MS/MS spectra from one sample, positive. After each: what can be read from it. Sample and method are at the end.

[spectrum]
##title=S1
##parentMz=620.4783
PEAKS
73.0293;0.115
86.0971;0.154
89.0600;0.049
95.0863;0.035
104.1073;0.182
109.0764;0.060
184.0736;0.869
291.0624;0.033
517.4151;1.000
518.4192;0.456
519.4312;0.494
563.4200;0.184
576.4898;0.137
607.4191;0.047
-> Losses from the precursor: CO2 to 576.4898. Fragments with one fitting formula: 109.0764 C6H9N2+, 104.1073 C5H14NO+, 86.0971 C5H12N+, 73.0293 C3H5O2+. Often a marker: 104.1073 (choline); isomers are possible. Formula: undetermined. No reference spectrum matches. It comes off at 14.8 min.

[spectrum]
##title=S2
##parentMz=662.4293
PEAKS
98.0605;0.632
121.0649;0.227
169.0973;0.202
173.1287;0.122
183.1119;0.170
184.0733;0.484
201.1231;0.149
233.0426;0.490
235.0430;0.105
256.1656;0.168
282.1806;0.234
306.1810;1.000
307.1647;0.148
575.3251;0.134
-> Fragments with one fitting formula: 98.0605 C5H8NO+. Formula: undetermined. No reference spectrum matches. It comes off at 15.6 min.

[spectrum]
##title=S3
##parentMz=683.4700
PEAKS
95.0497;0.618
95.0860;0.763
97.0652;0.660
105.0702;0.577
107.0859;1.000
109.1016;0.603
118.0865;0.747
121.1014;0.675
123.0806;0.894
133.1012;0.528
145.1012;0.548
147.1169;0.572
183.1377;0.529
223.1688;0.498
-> Fragments with one fitting formula: 147.1169 C11H15+, 145.1012 C11H13+, 133.1012 C10H13+, 121.1014 C9H13+, 118.0865 C5H12NO2+, 109.1016 C8H13+, 107.0859 C8H11+, 105.0702 C8H9+, 97.0652 C6H9O+, 95.0860 C7H11+, 95.0497 C6H7O+. Formula: undetermined. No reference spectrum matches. It comes off at 15.4 min.

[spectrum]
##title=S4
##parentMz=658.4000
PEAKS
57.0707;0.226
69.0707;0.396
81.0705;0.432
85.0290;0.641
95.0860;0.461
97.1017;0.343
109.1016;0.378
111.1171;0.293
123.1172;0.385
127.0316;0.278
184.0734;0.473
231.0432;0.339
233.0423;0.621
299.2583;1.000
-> Fragments with one fitting formula: 123.1172 C9H15+, 111.1171 C8H15+, 109.1016 C8H13+, 97.1017 C7H13+, 95.0860 C7H11+, 85.0290 C4H5O2+, 81.0705 C6H9+, 69.0707 C5H9+, 57.0707 C4H9+. Formula: undetermined. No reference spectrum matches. It comes off at 15.5 min.

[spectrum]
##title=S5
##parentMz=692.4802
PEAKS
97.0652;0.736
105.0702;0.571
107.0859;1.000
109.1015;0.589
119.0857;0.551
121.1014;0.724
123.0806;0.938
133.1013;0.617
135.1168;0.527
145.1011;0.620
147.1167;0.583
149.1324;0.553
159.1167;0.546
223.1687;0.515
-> Fragments with one fitting formula: 149.1324 C11H17+, 147.1167 C11H15+, 145.1011 C11H13+, 135.1168 C10H15+, 133.1013 C10H13+, 121.1014 C9H13+, 119.0857 C9H11+, 109.1015 C8H13+, 107.0859 C8H11+, 105.0702 C8H9+, 97.0652 C6H9O+. Formula: undetermined. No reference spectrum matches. It comes off at 15.1 min.

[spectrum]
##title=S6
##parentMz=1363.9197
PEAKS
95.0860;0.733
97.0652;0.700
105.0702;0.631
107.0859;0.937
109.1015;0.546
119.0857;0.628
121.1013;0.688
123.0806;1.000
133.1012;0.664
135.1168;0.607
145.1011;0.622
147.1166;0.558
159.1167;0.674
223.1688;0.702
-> Tentative composition C76H131O20+. It comes off at 15.2 min.
Assigned peaks: 159.1167 = C12H15+ | 147.1166 = C11H15+ | 145.1011 = C11H13+ | 135.1168 = C10H15+ | 133.1012 = C10H13+ | 123.0806 = C8H11O+ | 121.1013 = C9H13+ | 119.0857 = C9H11+ | 109.1015 = C8H13+ | 107.0859 = C8H11+ | 105.0702 = C8H9+ | 97.0652 = C6H9O+ | 95.0860 = C7H11+

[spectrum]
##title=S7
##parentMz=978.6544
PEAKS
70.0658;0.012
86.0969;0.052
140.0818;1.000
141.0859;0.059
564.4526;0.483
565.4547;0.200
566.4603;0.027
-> Fragments with one fitting formula: 140.0818 C6H10N3O+, 86.0969 C5H12N+. Formula: undetermined. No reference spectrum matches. It comes off at 15.7 min.

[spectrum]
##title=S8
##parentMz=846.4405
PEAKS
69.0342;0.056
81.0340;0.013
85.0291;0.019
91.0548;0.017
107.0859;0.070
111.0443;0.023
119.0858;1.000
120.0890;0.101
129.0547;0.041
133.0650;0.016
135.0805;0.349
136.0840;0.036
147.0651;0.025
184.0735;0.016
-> Fragments with one fitting formula: 119.0858 C9H11+, 107.0859 C8H11+, 69.0342 C4H5O+. Formula: undetermined. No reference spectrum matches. It comes off at 15.6 min.

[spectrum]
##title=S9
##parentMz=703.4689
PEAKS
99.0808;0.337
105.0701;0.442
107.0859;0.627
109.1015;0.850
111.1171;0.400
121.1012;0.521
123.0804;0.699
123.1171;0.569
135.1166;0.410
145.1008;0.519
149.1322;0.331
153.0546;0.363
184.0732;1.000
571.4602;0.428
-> Fragments with one fitting formula: 123.1171 C9H15+, 121.1012 C9H13+, 111.1171 C8H15+, 109.1015 C8H13+, 107.0859 C8H11+, 105.0701 C8H9+, 99.0808 C6H11O+. Formula: undetermined. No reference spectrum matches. It comes off at 15.5 min.

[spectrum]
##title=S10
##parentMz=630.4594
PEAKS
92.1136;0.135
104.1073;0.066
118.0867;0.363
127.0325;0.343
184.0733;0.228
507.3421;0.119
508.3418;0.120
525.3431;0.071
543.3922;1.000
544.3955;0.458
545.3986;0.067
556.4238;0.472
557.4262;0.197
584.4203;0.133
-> Losses from the precursor: C2H6O to 584.4203. Fragments with one fitting formula: 118.0867 C5H12NO2+, 104.1073 C5H14NO+. Formula: undetermined. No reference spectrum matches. It comes off at 14.9 min.

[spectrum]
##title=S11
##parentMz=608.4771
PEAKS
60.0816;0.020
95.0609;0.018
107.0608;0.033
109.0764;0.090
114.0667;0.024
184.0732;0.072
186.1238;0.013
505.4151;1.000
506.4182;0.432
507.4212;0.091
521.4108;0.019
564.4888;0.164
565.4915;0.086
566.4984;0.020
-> Losses from the precursor: CO2 to 564.4888. Fragments with one fitting formula: 109.0764 C6H9N2+. Formula: undetermined. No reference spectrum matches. It comes off at 15.3 min.

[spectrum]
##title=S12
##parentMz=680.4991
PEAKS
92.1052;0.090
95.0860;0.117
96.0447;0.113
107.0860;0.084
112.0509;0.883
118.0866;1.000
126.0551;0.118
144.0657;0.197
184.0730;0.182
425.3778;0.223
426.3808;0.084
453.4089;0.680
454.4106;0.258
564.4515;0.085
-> Fragments with one fitting formula: 144.0657 C6H10NO3+, 118.0866 C5H12NO2+, 112.0509 C4H6N3O+, 107.0860 C8H11+, 96.0447 C5H6NO+, 95.0860 C7H11+. Formula: undetermined. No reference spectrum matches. It comes off at 15.5 min.

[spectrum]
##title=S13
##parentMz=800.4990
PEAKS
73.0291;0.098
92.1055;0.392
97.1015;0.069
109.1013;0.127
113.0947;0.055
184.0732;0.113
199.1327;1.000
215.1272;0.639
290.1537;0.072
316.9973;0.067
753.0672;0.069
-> Fragments with one fitting formula: 109.1013 C8H13+, 97.1015 C7H13+, 73.0291 C3H5O2+. Formula: undetermined. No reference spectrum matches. It comes off at 14.7 min.

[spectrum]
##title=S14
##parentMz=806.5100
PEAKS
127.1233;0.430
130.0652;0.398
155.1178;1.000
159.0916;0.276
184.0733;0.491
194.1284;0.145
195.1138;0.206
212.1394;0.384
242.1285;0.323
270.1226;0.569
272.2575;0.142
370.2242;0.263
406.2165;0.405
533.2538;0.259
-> Fragments with one fitting formula: 159.0916 C10H11N2+, 130.0652 C9H8N+, 127.1233 C7H15N2+. Often a marker: 159.0916 (tryptophan immonium), 130.0652 (indole methylene); isomers are possible. Formula: undetermined. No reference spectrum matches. It comes off at 15.3 min.

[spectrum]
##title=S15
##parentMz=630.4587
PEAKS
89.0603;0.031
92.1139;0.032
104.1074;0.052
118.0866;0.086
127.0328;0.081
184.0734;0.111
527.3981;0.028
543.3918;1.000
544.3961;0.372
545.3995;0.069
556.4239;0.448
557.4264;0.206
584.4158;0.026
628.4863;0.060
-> Fragments with one fitting formula: 118.0866 C5H12NO2+, 104.1074 C5H14NO+. Formula: undetermined. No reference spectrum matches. It comes off at 15.3 min.

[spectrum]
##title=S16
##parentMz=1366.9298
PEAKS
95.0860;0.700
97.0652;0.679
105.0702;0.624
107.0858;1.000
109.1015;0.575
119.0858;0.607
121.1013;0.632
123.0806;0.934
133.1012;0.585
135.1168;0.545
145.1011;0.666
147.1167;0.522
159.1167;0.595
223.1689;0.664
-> Fragments with one fitting formula: 147.1167 C11H15+, 145.1011 C11H13+, 135.1168 C10H15+, 133.1012 C10H13+, 121.1013 C9H13+, 119.0858 C9H11+, 109.1015 C8H13+, 107.0858 C8H11+, 105.0702 C8H9+, 97.0652 C6H9O+, 95.0860 C7H11+. Formula: undetermined. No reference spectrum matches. It comes off at 15.1 min.

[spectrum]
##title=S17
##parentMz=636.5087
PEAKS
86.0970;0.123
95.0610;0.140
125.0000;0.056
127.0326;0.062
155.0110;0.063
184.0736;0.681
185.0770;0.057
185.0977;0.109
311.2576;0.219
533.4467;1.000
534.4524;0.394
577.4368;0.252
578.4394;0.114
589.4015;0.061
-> Losses from the precursor: C3H9N to 577.4368. Fragments with one fitting formula: 95.0610 C5H7N2+, 86.0970 C5H12N+. Formula: undetermined. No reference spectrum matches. It comes off at 14.8 min.

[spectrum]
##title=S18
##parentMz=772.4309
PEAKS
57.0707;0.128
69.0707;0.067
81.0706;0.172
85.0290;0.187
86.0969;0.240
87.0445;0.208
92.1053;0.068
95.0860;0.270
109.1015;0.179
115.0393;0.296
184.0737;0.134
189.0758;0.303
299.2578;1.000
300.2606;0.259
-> Fragments with one fitting formula: 115.0393 C5H7O3+, 109.1015 C8H13+, 95.0860 C7H11+, 87.0445 C4H7O2+, 86.0969 C5H12N+, 85.0290 C4H5O2+, 81.0706 C6H9+, 69.0707 C5H9+, 57.0707 C4H9+. Formula: undetermined. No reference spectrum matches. It comes off at 15.5 min.

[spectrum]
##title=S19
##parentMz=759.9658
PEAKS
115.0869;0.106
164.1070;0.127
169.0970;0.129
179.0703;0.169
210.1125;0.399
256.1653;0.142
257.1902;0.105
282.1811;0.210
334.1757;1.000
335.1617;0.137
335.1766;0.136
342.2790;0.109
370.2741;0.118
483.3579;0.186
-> Fragments with one fitting formula: 115.0869 C5H11N2O+. Formula: undetermined. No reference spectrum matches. It comes off at 15.7 min.

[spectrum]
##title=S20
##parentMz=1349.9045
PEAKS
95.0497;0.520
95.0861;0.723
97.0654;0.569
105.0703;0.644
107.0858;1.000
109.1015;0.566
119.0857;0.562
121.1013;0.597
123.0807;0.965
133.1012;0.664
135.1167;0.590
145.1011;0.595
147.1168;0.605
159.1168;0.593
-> Fragments with one fitting formula: 159.1168 C12H15+, 147.1168 C11H15+, 145.1011 C11H13+, 135.1167 C10H15+, 133.1012 C10H13+, 123.0807 C8H11O+, 121.1013 C9H13+, 119.0857 C9H11+, 109.1015 C8H13+, 107.0858 C8H11+, 105.0703 C8H9+, 97.0654 C6H9O+, 95.0861 C7H11+, 95.0497 C6H7O+. Formula: undetermined. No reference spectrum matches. It comes off at 15.1 min.

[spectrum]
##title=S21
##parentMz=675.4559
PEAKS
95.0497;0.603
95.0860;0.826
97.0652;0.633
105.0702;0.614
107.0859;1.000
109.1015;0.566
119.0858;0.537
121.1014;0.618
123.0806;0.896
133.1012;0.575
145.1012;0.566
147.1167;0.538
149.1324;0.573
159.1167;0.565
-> Fragments with one fitting formula: 149.1324 C11H17+, 145.1012 C11H13+, 133.1012 C10H13+, 121.1014 C9H13+, 119.0858 C9H11+, 109.1015 C8H13+, 107.0859 C8H11+, 105.0702 C8H9+, 97.0652 C6H9O+, 95.0860 C7H11+, 95.0497 C6H7O+. Formula: undetermined. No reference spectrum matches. It comes off at 15.2 min.

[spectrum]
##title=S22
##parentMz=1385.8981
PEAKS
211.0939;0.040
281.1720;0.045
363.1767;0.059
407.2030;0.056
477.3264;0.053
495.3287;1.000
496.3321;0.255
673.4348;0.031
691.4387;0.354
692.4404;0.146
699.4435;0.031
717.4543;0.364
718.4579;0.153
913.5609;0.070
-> Tentative composition C76H130NaO20+. It comes off at 15.2 min.

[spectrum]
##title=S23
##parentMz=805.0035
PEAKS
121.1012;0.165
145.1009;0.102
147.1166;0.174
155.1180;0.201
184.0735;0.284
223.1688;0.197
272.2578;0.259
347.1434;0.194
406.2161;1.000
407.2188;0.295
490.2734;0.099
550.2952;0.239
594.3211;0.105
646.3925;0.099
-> Fragments with one fitting formula: 121.1012 C9H13+. Formula: undetermined. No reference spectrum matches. It comes off at 15.3 min.

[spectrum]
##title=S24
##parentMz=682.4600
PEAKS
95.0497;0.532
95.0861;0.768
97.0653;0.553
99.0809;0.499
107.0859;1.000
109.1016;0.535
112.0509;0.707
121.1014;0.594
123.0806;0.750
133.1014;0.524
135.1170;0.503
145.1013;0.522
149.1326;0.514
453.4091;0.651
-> Fragments with one fitting formula: 149.1326 C11H17+, 145.1013 C11H13+, 135.1170 C10H15+, 133.1014 C10H13+, 121.1014 C9H13+, 112.0509 C4H6N3O+, 109.1016 C8H13+, 107.0859 C8H11+, 99.0809 C6H11O+, 97.0653 C6H9O+, 95.0861 C7H11+, 95.0497 C6H7O+. Formula candidates: C48H60NO2+ 0.09. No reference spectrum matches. It comes off at 15.3 min.

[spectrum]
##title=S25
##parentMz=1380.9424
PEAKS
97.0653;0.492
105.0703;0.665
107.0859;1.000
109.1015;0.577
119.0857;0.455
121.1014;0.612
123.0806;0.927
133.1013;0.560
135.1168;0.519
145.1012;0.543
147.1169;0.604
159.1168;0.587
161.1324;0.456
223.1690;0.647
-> Ion C76H134NO20+, likely [M+NH4]+ of C76H130O20; structure open. It comes off at 15.1 min.
Assigned peaks: 161.1324 = C12H17+ | 159.1168 = C12H15+ | 147.1169 = C11H15+ | 145.1012 = C11H13+ | 135.1168 = C10H15+ | 133.1013 = C10H13+ | 123.0806 = C8H11O+ | 121.1014 = C9H13+ | 119.0857 = C9H11+ | 109.1015 = C8H13+ | 107.0859 = C8H11+ | 105.0703 = C8H9+ | 97.0653 = C6H9O+

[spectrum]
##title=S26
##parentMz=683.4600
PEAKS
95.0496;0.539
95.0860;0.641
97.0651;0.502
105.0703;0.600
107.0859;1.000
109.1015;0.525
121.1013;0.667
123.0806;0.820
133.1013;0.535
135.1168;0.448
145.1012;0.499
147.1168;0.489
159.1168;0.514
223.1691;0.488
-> Fragments with one fitting formula: 159.1168 C12H15+, 147.1168 C11H15+, 145.1012 C11H13+, 135.1168 C10H15+, 133.1013 C10H13+, 121.1013 C9H13+, 109.1015 C8H13+, 107.0859 C8H11+, 105.0703 C8H9+, 97.0651 C6H9O+, 95.0860 C7H11+, 95.0496 C6H7O+. Formula: undetermined. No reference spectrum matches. It comes off at 15.2 min.

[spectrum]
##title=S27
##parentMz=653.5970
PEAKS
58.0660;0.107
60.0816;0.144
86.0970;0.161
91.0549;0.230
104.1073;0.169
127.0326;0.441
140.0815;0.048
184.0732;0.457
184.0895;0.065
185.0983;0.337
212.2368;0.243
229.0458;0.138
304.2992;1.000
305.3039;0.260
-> Fragments with one fitting formula: 104.1073 C5H14NO+, 91.0549 C7H7+, 86.0970 C5H12N+, 60.0816 C3H10N+, 58.0660 C3H8N+. Often a marker: 104.1073 (choline), 91.0549 (benzyl or tropylium); isomers are possible. Formula: undetermined. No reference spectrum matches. It comes off at 14.8 min.

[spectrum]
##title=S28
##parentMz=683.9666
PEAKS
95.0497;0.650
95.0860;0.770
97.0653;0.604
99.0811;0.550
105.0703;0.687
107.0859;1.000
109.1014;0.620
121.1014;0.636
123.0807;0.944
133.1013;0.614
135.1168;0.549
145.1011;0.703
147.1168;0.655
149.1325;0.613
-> Fragments with one fitting formula: 149.1325 C11H17+, 147.1168 C11H15+, 145.1011 C11H13+, 135.1168 C10H15+, 133.1013 C10H13+, 121.1014 C9H13+, 109.1014 C8H13+, 107.0859 C8H11+, 105.0703 C8H9+, 99.0811 C6H11O+, 97.0653 C6H9O+, 95.0860 C7H11+, 95.0497 C6H7O+. Formula: undetermined. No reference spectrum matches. It comes off at 15.1 min.

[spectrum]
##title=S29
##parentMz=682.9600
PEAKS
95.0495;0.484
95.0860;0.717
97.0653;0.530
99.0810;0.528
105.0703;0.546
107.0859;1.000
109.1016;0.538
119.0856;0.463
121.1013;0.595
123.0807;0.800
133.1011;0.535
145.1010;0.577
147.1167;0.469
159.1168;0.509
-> Fragments with one fitting formula: 159.1168 C12H15+, 133.1011 C10H13+, 123.0807 C8H11O+, 121.1013 C9H13+, 119.0856 C9H11+, 109.1016 C8H13+, 107.0859 C8H11+, 105.0703 C8H9+, 99.0810 C6H11O+, 97.0653 C6H9O+, 95.0860 C7H11+, 95.0495 C6H7O+. Formula: undetermined. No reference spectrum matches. It comes off at 15.0 min.

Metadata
Species: Theonella swinhoei
Instrument: Q Exactive
Preparation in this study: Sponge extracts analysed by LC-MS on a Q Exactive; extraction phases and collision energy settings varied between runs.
Material: sponge tissue
Project: Theonella swinhoei (white chemotype)
